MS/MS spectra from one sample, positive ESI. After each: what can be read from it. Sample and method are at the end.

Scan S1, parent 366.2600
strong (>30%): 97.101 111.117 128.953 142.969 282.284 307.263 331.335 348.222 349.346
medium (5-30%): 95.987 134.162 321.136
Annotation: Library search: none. No formula scored well. By mass alone: 111.117 C8H15+, 97.101 C7H13+. RT = 1835 s

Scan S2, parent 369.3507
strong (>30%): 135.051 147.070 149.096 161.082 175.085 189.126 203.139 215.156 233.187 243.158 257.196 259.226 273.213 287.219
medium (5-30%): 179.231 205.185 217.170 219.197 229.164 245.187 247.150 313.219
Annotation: Composition C27H45+; not identified further. A better scan would help confirm this. Much of the strong signal is not assigned to this ion. RT = 1839 s

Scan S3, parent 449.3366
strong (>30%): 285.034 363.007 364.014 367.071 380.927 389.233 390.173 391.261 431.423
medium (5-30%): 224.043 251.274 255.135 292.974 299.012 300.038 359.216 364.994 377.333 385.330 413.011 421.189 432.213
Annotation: Tentative composition C26H45N2O4+. A better scan would help confirm this. Much of the strong signal is not assigned to this ion. RT = 1843 s

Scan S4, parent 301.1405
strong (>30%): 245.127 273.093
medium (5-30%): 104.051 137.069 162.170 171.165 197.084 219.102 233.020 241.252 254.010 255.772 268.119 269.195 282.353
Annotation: Composition C16H22NaO4+; not identified further. A better scan would help confirm this. Much of the strong signal is not assigned to this ion. RT = 1847 s

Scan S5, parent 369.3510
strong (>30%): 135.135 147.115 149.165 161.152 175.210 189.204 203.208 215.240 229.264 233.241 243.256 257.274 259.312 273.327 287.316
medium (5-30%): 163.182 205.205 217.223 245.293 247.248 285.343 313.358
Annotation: Composition C27H45+; not identified further. A better scan would help confirm this. Much of the strong signal is not assigned to this ion. RT = 1848 s

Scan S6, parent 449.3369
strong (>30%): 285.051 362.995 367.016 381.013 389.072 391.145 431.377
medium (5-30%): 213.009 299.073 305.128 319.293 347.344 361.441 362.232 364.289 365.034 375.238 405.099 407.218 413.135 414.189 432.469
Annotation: Tentative composition C26H45N2O4+. A better scan would help confirm this. Much of the strong signal is not assigned to this ion. RT = 1851 s

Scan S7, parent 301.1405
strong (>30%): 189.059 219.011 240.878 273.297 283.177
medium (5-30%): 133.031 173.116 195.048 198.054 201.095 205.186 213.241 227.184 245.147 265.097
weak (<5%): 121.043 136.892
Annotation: Tentative composition C16H22NaO4+. A better scan would help confirm this. Much of the strong signal is not assigned to this ion. RT = 1855 s

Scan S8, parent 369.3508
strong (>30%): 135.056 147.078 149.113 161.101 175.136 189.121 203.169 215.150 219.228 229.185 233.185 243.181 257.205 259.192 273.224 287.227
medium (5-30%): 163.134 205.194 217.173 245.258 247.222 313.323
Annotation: Composition C27H45+; not identified further. A better scan would help confirm this. Much of the strong signal is not assigned to this ion. RT = 1856 s

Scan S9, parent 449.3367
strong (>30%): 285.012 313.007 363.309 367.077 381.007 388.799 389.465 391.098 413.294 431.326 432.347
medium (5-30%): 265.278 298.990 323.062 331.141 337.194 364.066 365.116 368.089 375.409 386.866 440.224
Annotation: Tentative composition C26H45N2O4+. Much of the strong signal is not assigned to this ion. RT = 1860 s

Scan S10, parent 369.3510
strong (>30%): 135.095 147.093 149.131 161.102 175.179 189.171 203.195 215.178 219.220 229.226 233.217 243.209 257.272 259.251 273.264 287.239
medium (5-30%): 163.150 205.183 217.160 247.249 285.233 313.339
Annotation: Tentative composition C27H45+. A better scan would help confirm this. Much of the strong signal is not assigned to this ion. RT = 1865 s

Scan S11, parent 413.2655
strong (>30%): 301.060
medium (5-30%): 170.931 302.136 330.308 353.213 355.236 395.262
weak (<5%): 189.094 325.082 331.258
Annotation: Tentative composition C24H38NaO4+. A better scan would help confirm this. Much of the strong signal is not assigned to this ion. RT = 1869 s

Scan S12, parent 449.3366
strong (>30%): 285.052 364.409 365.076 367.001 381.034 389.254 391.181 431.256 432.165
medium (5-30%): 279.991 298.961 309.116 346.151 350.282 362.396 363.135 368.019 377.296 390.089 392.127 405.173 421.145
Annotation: Tentative composition C26H45N2O4+. A better scan would help confirm this. Much of the strong signal is not assigned to this ion. RT = 1870 s

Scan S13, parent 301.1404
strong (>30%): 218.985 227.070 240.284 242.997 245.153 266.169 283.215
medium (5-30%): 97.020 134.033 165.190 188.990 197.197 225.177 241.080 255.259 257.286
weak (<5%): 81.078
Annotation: Tentative composition C16H22NaO4+. A better scan would help confirm this. Much of the strong signal is not assigned to this ion. RT = 1873 s

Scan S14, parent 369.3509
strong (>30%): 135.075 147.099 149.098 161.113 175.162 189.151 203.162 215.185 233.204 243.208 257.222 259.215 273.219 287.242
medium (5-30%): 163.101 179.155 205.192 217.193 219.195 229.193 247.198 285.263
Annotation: Tentative composition C27H45+. A better scan would help confirm this. Much of the strong signal is not assigned to this ion. RT = 1874 s

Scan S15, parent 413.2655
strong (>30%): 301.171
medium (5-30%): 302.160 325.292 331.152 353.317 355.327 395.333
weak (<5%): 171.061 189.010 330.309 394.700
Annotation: Tentative composition C24H38NaO4+. A better scan would help confirm this. Much of the strong signal is not assigned to this ion. RT = 1879 s

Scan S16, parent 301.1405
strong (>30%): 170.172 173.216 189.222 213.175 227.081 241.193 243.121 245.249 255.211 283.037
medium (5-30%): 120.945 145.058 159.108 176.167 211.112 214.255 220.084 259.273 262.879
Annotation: Tentative composition C16H22NaO4+. A better scan would help confirm this. Much of the strong signal is not assigned to this ion. RT = 1882 s

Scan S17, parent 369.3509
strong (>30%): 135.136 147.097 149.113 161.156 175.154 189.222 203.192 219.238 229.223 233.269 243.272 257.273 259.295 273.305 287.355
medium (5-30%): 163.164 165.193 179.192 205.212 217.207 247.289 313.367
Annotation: Composition C27H45+; not identified further. A better scan would help confirm this. Much of the strong signal is not assigned to this ion. RT = 1884 s

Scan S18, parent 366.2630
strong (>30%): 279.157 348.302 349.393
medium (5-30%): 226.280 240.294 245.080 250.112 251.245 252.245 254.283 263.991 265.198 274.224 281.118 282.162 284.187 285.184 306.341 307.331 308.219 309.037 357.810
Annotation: Tentative composition C21H36NO4+. A better scan would help confirm this. Much of the strong signal is not assigned to this ion. RT = 1885 s

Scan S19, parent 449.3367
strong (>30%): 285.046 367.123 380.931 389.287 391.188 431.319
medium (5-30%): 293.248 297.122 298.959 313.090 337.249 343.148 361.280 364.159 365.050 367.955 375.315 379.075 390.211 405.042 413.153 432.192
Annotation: Tentative composition C26H45N2O4+. Much of the strong signal is not assigned to this ion. RT = 1888 s

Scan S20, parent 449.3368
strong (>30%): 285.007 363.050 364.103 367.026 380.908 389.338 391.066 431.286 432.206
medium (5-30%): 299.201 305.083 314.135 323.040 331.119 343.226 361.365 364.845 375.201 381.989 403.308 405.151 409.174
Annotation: Tentative composition C26H45N2O4+. A better scan would help confirm this. Much of the strong signal is not assigned to this ion. RT = 1898 s

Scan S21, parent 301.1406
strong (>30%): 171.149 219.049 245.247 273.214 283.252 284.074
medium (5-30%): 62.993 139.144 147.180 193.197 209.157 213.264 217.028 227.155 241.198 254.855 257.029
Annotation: Tentative composition C16H22NaO4+. A better scan would help confirm this. Much of the strong signal is not assigned to this ion. RT = 1901 s

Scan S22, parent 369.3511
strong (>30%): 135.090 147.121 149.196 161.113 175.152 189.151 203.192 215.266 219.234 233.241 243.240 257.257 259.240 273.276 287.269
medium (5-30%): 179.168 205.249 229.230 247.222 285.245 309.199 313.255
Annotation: Composition C27H45+; not identified further. A better scan would help confirm this. Much of the strong signal is not assigned to this ion. RT = 1902 s

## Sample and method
Organism or sample type: Homo sapiens
Acquired on: LTQ Velos ETD
Study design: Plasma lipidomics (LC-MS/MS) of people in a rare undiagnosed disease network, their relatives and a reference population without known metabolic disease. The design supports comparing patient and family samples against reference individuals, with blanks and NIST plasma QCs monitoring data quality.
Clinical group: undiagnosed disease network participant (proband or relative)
Material: blood plasma
Method: LC-MS/MS lipidomics positive mode
Project: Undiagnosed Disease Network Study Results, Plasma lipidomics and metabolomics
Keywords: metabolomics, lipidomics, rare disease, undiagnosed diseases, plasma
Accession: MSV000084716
